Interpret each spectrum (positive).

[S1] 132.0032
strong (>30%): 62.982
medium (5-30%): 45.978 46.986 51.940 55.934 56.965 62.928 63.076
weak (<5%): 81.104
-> Reads as inorganic or metal-containing ion. tR 10.0 min.

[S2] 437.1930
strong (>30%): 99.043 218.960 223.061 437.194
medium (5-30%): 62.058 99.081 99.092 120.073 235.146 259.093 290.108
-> Best ion formula, uncertain: C24H30NaO6+. This scan alone may not settle the call. tR 10.0 min.
Structure candidates for C24H30O6 [M+Na]+, most likely first: Eplerenone, COC(=O)C1CC2=CC(=O)CCC2(C)C23OC2CC2(C)C(CCC24CCC(=O)O4)C13: 0.17; other: 0.83

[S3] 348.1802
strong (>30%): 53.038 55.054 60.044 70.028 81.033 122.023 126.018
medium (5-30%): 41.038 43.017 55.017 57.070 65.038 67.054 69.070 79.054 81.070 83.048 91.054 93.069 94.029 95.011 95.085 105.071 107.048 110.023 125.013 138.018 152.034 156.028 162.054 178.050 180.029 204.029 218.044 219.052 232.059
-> C19H26NO5+; most likely C19H25NO5 as [M+H]+. No structure assigned. tR 10.0 min.
Structure candidates for C19H25NO5 [M+H]+, most likely first: CCCCCCCC=CC=Cc1oc2c(c(=O)c1O)C(=O)NC2CO (in silico): 0.20; other: 0.80

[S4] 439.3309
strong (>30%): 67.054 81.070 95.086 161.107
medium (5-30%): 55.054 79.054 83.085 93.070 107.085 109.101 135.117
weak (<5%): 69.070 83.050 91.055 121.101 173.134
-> Best ion formula, uncertain: C28H43N2O2+. tR 10.0 min.

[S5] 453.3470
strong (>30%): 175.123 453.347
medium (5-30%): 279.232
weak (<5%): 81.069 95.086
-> Best ion formula, uncertain: C29H45N2O2+. tR 10.2 min.

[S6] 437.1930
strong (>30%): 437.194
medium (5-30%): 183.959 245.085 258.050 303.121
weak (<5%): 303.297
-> Best ion formula, uncertain: C24H30NaO6+. This scan alone may not settle the call. tR 10.2 min.

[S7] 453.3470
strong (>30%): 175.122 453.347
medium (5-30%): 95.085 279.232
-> Fragment formulas: 279.232 C18H31O2+, 175.122 C11H15N2+, 95.085 C7H11+. Best ion formula, uncertain: C29H45N2O2+. tR 10.2 min.

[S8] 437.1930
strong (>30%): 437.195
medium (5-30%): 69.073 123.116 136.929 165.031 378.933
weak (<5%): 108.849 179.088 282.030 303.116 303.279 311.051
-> Best ion formula, uncertain: C24H30NaO6+. This scan alone may not settle the call. tR 10.2 min.

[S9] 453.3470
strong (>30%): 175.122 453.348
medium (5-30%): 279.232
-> Assigned ions: 279.232 C18H31O2+, 175.122 C11H15N2+. Best ion formula, uncertain: C29H45N2O2+. tR 10.2 min.

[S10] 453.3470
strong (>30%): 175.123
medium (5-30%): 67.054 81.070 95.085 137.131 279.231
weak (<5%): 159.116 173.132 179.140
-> Best ion formula, uncertain: C29H45N2O2+. tR 10.2 min.

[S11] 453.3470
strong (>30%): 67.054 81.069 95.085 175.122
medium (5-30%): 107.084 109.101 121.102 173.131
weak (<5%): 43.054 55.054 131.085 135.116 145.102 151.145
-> Best ion formula, uncertain: C29H45N2O2+. This scan alone may not settle the call. tR 10.2 min.

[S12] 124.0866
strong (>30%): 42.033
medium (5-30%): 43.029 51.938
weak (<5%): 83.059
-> [M+H]+ of C6H9N3, probably 3,3'-Iminobispropanenitrile, N#CCCNCCC#N. tR 10.2 min.
Structure candidates for C6H9N3 [M+H]+, most likely first: 3,3'-Iminobispropanenitrile, N#CCCNCCC#N: 0.71; 2-amino-4,6-dimethylpyrimidine, Cc1cc(C)nc(N)n1: 0.11; 2,5-dimethylpyrimidin-4-amine, Cc1ncc(C)c(N)n1: 0.05; other: 0.13

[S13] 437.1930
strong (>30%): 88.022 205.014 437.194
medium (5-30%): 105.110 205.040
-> Best ion formula, uncertain: C24H30NaO6+. This scan alone may not settle the call. tR 10.2 min.

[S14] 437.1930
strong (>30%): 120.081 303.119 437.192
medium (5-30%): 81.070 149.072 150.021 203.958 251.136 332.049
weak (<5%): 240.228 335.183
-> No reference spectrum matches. No confident formula. Low-mass fragments fit 120.081 C8H10N+, 81.070 C6H9+. Commonly read as 120.081 (phenylalanine immonium), though other structures fit. tR 10.2 min.

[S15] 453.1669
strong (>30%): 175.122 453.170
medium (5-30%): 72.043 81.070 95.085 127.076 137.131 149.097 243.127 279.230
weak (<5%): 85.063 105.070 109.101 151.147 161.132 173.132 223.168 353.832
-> Best ion formula, uncertain: C27H26NaO5+. This ion alone may not settle the call. Some main peaks are unassigned, so the spectrum may be mixed. tR 10.3 min.

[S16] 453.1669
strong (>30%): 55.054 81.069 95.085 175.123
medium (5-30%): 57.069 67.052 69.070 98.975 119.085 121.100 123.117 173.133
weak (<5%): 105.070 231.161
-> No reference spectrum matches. Tentative formulas, best first: C21H29N2O7S+ 0.24. Low-mass fragments fit 173.133 C13H17+, 123.117 C9H15+, 121.100 C9H13+, 119.085 C9H11+, 95.085 C7H11+, 81.069 C6H9+, 69.070 C5H9+, 55.054 C4H7+. tR 10.3 min.

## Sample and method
Organism: Aspergillus section Flavi
Instrument: Agilent Quadrupole Time-of-Flight LC/MS
Study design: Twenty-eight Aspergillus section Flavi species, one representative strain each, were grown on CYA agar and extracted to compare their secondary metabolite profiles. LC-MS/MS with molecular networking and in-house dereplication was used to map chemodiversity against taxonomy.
Medium: Czapek yeast agar (CYA)
Time: 7 days
Extract: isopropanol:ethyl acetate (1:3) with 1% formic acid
Material: agar culture plugs
Study: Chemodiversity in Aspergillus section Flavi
